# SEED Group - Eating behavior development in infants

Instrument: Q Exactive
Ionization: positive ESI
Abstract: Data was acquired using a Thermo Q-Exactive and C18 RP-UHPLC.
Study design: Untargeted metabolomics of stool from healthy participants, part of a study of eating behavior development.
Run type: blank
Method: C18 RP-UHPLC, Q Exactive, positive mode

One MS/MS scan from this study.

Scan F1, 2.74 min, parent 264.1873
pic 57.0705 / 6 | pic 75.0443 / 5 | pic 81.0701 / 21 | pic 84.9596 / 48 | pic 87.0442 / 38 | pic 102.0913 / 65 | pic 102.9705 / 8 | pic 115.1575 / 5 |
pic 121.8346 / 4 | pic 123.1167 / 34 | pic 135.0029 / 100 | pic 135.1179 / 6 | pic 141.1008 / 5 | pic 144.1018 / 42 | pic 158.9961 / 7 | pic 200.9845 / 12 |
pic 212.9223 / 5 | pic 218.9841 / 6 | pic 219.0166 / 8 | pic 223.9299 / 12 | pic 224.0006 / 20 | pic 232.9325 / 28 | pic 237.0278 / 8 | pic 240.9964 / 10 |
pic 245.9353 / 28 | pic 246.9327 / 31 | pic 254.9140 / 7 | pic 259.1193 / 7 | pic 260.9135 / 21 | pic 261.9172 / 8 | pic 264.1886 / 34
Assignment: Fragments with one fitting formula: 57.0705 C4H9+.
